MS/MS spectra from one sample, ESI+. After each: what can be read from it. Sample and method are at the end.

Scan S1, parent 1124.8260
**weak (<10%)** 83.086 [C6H11+], 90.063, 97.101 [C7H13+], 107.070, 111.117 [C8H15+], 131.070 [C6H11O3+], 134.089, 175.099, 338.313, 341.341, 447.347 [C28H47O4+]
**medium (10-40%)** 85.101 [C6H13+], 87.044 [C4H7O2+], 117.091 [C6H13O2+], 177.112 [C8H17O4+], 337.310 [C22H41O2+]
**strong (>40%)** 89.060 [C4H9O2+], 133.086 [C6H13O3+]
Result: [M+NH4]+ of C56H114O20; a weak lead is CCCCCCCCCCCCCCCCCCOCCOCCOCCOCCOCCOCCOCCOCCOCCOCCOCCOCCOCCOCCOCCOCCOCCOCCOCCO or something close to it. Retention 8.3 min.
Possible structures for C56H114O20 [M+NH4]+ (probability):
  CCCCCCCCCCCCCCCCCCOCCOCCOCCOCCOCCOCCOCCOCCOCCOCCOCCOCCOCCOCCOCCOCCOCCOCCOCCO 41%
  none of these 59%

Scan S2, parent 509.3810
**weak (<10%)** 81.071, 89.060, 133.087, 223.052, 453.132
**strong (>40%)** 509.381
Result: Fragments with one fitting formula: 89.060 C4H9O2+, 81.071 C6H9+. Often a marker: 89.060 (polyethylene glycol unit); isomers are possible. Ranked ion formulas (unconfirmed): C28H54NaO6+, score 0.14. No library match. Retention 8.3 min.

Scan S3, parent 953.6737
**weak (<10%)** 203.107 [C13H15O2+], 259.169 [C17H23O2+], 260.172, 261.175
**strong (>40%)** 953.675 [precursor]
Result: Likely formula C48H98O16 ([M+Na]+, ion C48H98NaO16+). Another ion of the same compound would help confirm this. Retention 8.4 min.

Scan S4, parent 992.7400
**weak (<10%)** 83.086 [C6H11+], 90.063, 97.101 [C7H13+], 107.070, 111.117, 131.070 [C6H11O3+], 134.089, 161.117, 175.097, 221.138, 341.341, 447.347 [C28H47O4+]
**medium (10-40%)** 85.101 [C6H13+], 87.044 [C4H7O2+], 117.091 [C6H13O2+], 177.112 [C8H17O4+]
**strong (>40%)** 89.060 [C4H9O2+], 133.086 [C6H13O3+]
Result: [M+NH4]+ of C50H102O17; a weak lead is CCCCCCCCCCCCCCCCCCOCCOCCOCCOCCOCCOCCOCCOCCOCCOCCOCCOCCOCCOCCOCCOCCO or something close to it. Retention 8.4 min.
Possible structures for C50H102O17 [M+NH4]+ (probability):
  CCCCCCCCCCCCCCCCCCOCCOCCOCCOCCOCCOCCOCCOCCOCCOCCOCCOCCOCCOCCOCCOCCO 53%
  CC(C)CCCCCCCCCCCCCCCOCCOCCOCCOCCOCCOCCOCCOCCOCCOCCOCCOCCOCCOCCOCCOCCO 4%
  none of these 43%

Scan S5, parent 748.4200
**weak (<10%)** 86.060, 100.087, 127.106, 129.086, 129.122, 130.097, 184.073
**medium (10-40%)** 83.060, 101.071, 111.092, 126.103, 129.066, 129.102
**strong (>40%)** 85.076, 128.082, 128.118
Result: Fragments with one fitting formula: 129.102 C6H13N2O+, 129.066 C5H9N2O2+, 128.118 C6H14N3+, 128.082 C5H10N3O+, 126.103 C6H12N3+, 111.092 C6H11N2+, 101.071 C4H9N2O+, 100.087 C4H10N3+, 86.060 C4H8NO+, 85.076 C4H9N2+, 83.060 C4H7N2+. Formula: undetermined. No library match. Retention 8.4 min.

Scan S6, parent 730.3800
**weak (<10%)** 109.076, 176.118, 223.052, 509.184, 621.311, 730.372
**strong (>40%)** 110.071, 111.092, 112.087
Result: Fragments with one fitting formula: 112.087 C5H10N3+, 111.092 C6H11N2+, 110.071 C5H8N3+. Often a marker: 110.071 (histidine immonium); isomers are possible. Formula: undetermined. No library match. Retention 8.4 min.

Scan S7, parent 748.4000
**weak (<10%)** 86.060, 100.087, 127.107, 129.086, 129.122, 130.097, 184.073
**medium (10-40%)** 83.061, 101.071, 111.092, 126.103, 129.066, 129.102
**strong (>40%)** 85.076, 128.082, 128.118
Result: Fragments with one fitting formula: 129.066 C5H9N2O2+, 128.118 C6H14N3+, 128.082 C5H10N3O+, 126.103 C6H12N3+, 111.092 C6H11N2+, 101.071 C4H9N2O+, 100.087 C4H10N3+, 86.060 C4H8NO+, 85.076 C4H9N2+, 83.061 C4H7N2+. Formula: undetermined. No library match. Retention 8.4 min.

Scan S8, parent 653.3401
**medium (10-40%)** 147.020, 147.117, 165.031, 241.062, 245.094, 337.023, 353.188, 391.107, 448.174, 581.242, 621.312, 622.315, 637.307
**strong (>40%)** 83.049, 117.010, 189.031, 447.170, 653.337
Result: Neutral losses: CH4O to 621.312. Fragments with one fitting formula: 147.117 C11H15+, 83.049 C5H7O+. Formula: undetermined. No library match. Retention 8.4 min.

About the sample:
Listed for the study as a whole: Homo sapiens, Propionibacterium acnes
Instrument: Q Exactive
Preparation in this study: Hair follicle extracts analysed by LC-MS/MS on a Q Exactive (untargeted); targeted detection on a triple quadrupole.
Project: hair follicles propimycin detection
Keywords: skin, hair follicles, antibiotics, propimycin, cyclic peptide
